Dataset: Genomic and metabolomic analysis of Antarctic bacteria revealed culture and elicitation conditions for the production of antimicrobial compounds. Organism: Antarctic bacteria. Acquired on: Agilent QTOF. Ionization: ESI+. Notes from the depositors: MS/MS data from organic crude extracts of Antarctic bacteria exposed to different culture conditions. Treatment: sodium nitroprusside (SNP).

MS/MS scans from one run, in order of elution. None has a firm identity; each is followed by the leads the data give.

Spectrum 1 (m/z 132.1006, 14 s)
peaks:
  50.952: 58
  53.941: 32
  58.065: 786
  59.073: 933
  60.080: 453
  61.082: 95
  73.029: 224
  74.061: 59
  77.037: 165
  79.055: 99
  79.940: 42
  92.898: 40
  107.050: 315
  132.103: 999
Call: Tentative formulas, best first: C6H14NO2+ (51% of fragment height). Fragments with one fitting formula: 60.080 C3H10N+, 58.065 C3H8N+.

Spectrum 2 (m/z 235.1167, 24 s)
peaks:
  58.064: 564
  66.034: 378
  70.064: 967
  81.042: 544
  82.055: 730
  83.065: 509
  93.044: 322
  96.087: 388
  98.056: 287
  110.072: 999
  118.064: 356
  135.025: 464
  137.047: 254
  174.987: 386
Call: Assigned ions: 70.064 C4H8N+, 58.064 C3H8N+. [M+H]+ of C11H14N4O2; best candidate, uncertain: Cyclo(his-pro), O=C1C(Cc2cnc[nH]2)N=C(O)C2CCCN12. Much of the strong signal is not assigned to this ion.

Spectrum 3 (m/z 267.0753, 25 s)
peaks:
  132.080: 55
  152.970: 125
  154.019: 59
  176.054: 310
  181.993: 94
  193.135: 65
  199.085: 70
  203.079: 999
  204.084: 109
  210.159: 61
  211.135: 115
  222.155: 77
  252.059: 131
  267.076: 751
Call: Best ion formula, uncertain: C10H16N2NaO3S+. This scan alone may not settle the call.
Chance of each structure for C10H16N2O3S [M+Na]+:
- Cyclo(L-Pro-OMet), C[S+]([O-])CCC1NC(=O)C2CCCN2C1=O (26%)
- other (74%)

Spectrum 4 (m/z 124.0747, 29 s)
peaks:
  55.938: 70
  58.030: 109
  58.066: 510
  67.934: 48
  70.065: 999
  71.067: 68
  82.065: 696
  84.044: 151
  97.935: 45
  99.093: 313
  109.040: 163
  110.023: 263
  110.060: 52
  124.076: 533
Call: Ion C7H10NO+, likely [M+H]+ of C7H9NO; structure open.
Chance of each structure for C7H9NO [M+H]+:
- 2-Acetyl-1-methylpyrrole, CC(=O)c1cccn1C (13%)
- 1-but-3-yn-2-ylazetidin-3-one, C#CC(C)N1CC(=O)C1 (5%)
- 4-methyl-4-azatricyclo[3.2.0.01,3]heptan-7-one, CN1C2CC(=O)C23CC13 (5%)
- other (77%)

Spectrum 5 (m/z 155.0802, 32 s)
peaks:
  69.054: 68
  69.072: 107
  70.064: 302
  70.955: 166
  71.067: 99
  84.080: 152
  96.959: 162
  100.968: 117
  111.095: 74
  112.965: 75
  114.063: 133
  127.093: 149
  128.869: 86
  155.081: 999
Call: Ion formula C7H11N2O2+; adduct and structure open. This scan alone may not settle the call.

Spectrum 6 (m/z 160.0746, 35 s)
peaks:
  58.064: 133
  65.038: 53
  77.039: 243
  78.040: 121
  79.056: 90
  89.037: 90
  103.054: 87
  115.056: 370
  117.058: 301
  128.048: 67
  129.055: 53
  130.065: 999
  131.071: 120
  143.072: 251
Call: [M+H]+ of C10H9NO; best candidate, uncertain: quinolin-4-ylmethanol, OCc1ccnc2ccccc12.
Chance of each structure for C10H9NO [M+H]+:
- quinolin-4-ylmethanol, OCc1ccnc2ccccc12 (55%)
- other (45%)

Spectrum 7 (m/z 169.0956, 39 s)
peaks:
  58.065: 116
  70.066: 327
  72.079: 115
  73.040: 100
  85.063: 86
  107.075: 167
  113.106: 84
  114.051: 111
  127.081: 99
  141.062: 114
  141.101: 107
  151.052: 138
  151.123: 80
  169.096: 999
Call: Ion formula C8H13N2O2+; adduct and structure open. This scan alone may not settle the call.

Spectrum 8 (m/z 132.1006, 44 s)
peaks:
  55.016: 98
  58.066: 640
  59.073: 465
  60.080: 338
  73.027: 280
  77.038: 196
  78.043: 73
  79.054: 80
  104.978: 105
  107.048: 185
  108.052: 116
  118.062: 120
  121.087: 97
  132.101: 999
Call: Ion formula C6H14NO2+; adduct and structure open. This scan alone may not settle the call.
Chance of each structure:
- (2-hydroxy-3-oxopropyl)-trimethylazanium, C[N+](C)(C)CC(O)C=O as [M]+ (17%)
- Beta-alanine betaine, C[N+](C)(C)CCC(=O)[O-] as [M+H]+ (13%)
- other (70%)

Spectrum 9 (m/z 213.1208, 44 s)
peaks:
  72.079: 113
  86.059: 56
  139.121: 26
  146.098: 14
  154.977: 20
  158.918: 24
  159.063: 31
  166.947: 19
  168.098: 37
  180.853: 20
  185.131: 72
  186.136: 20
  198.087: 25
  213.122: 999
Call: Ion formula C10H17N2O3+; adduct and structure open. This scan alone may not settle the call.

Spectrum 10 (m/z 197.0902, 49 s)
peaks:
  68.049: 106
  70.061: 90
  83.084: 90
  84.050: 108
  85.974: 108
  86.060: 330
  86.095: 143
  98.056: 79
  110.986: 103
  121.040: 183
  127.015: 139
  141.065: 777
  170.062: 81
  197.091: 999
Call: Ion formula C9H13N2O3+; adduct and structure open. This scan alone may not settle the call.
Chance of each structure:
- CC=C1NC(=O)C2CC(O)CN2C1=O as [M+H]+ (in silico) (10%)
- O=C1NC(CCO)C(=O)N2CC(O)CC12 as [M+H-H2O]+ (5%)
- other (85%)

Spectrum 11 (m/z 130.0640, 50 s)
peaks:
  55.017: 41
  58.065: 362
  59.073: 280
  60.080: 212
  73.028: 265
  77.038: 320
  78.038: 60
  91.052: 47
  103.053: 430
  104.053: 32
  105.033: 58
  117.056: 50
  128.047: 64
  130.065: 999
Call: Ion formula C9H8N+; adduct and structure open. This scan alone may not settle the call.

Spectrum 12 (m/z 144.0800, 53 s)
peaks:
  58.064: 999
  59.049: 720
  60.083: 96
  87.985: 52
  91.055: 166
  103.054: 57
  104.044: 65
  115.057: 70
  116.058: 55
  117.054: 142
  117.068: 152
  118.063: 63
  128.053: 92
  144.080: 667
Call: Assigned ions: 118.063 C8H8N+, 117.068 C9H9+, 91.055 C7H7+. Best ion formula, uncertain: C10H10N+.

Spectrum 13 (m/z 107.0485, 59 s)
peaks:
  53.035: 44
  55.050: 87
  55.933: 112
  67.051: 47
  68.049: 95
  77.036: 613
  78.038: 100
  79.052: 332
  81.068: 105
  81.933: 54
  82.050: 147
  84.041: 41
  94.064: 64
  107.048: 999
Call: Best ion formula, uncertain: C7H7O+.

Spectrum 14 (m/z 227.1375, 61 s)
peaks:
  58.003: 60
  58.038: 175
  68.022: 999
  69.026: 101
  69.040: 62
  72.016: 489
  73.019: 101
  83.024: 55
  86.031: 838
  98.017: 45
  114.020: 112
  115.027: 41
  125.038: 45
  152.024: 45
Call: Best ion formula, uncertain: C11H19N2O3+. This scan alone may not settle the call. Much of the strong signal is not assigned to this ion.

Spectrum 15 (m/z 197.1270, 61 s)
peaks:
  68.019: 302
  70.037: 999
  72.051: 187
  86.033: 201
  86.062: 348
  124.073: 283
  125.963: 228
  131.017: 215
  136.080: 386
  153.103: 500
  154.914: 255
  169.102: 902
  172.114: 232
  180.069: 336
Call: Ion formula C10H17N2O2+; adduct and structure open. This scan alone may not settle the call.

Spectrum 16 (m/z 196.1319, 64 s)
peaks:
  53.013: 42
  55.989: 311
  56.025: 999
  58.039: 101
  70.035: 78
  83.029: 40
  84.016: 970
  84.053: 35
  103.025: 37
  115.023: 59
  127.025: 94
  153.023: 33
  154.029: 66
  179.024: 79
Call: Best ion formula, uncertain: C11H18NO2+. This scan alone may not settle the call.

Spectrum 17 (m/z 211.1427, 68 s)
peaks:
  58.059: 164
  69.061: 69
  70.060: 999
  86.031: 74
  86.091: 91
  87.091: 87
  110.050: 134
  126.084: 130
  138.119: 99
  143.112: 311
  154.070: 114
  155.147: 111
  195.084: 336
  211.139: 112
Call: Ion formula C11H19N2O2+; adduct and structure open. This scan alone may not settle the call. Much of the strong signal is not assigned to this ion.

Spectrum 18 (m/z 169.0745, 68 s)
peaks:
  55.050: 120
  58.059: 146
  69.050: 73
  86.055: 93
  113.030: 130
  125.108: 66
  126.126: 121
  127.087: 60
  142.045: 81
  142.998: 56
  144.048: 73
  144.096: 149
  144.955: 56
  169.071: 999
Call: Not annotated.

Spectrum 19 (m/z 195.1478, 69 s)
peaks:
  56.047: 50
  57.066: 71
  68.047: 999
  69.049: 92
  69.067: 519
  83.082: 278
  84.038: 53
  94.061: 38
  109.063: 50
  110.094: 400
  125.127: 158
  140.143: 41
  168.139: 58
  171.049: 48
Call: Best ion formula, uncertain: C11H19N2O+. This spectrum alone may not be enough to confirm it. Much of the strong signal is not assigned to this ion.

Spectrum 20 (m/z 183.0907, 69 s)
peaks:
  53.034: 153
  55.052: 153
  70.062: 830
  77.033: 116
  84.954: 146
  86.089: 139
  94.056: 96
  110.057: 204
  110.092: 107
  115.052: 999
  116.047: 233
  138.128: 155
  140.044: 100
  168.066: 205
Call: Best ion formula, uncertain: C12H11N2+. Much of the strong signal is not assigned to this ion.

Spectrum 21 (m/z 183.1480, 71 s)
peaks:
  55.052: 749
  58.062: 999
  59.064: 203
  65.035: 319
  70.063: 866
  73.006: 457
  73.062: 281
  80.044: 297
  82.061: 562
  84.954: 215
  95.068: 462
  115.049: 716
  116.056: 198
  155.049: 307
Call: Best ion formula, uncertain: C10H19N2O+. This scan alone may not settle the call. Much of the strong signal is not assigned to this ion.

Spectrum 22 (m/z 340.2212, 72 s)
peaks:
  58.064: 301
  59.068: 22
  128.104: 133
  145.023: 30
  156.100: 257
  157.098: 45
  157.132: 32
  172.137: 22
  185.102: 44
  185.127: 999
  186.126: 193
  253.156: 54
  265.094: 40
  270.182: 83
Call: Tentative formulas, best first: C17H30N3O4+ (76% of fragment height). Fragments with one fitting formula: 58.064 C3H8N+.

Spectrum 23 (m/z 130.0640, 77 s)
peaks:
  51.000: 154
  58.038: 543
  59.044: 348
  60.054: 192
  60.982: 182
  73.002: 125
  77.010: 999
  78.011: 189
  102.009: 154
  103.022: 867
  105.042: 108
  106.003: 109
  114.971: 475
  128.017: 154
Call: Ion formula C9H8N+; adduct and structure open. This scan alone may not settle the call. Much of the strong signal is not assigned to this ion.

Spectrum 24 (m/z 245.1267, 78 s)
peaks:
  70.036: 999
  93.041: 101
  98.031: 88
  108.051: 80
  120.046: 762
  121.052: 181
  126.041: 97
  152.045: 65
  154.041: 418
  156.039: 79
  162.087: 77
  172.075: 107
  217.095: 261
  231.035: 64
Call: Best ion formula, uncertain: C14H17N2O2+. This scan alone may not settle the call. Much of the strong signal is not assigned to this ion.

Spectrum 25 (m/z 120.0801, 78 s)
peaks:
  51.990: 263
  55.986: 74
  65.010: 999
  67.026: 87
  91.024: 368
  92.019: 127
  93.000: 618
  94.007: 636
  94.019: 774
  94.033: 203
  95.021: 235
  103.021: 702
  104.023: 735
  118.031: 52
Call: Best ion formula, uncertain: C8H10N+. This scan alone may not settle the call. Much of the strong signal is not assigned to this ion.

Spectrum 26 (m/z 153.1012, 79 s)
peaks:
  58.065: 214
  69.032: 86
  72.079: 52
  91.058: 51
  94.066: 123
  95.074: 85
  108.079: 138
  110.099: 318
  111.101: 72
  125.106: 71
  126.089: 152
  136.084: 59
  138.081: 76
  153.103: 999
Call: Best ion formula, uncertain: C8H13N2O+.

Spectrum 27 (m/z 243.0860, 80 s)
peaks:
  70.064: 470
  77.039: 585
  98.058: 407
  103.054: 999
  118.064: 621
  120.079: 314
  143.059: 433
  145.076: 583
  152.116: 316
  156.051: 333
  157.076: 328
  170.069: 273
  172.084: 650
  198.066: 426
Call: Fragment formulas: 145.076 C9H9N2+, 118.064 C8H8N+, 103.054 C8H7+, 77.039 C6H5+. Likely lumichrome, Cc1cc2nc3[nH]c(=O)[nH]c(=O)c3nc2cc1C (C12H10N4O2, [M+H]+). Class: Pteridines and derivatives.
Chance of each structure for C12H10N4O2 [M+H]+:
- lumichrome, Cc1cc2nc3[nH]c(=O)[nH]c(=O)c3nc2cc1C (78%)
- 6,9-dimethyl-1H-benzo[g]pteridine-2,4-dione, Cc1ccc(C)c2nc3c(=O)[nH]c(=O)[nH]c3nc12 (4%)
- 8,9-dimethyl-1H-pyrimido[5,4-c]cinnoline-2,4-dione, Cc1cc2nnc3c(=O)[nH]c(=O)[nH]c3c2cc1C (4%)
- Cc1cc2nc3[nH]c(=O)c(=O)[nH]c3nc2cc1C (3%)
- other (11%)

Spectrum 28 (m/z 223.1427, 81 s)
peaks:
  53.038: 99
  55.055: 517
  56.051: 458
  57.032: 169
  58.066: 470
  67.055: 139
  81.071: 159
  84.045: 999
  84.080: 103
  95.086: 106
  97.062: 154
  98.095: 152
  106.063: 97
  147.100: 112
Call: Best ion formula, uncertain: C12H19N2O2+.

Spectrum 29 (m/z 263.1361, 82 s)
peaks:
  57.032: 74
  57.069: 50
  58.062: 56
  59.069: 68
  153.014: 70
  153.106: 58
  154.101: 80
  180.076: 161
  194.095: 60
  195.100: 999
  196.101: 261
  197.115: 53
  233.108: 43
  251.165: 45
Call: Tentative formulas, best first: C14H19N2O3+ (58% of fragment height). Fragments with one fitting formula: 57.069 C4H9+, 57.032 C3H5O+.
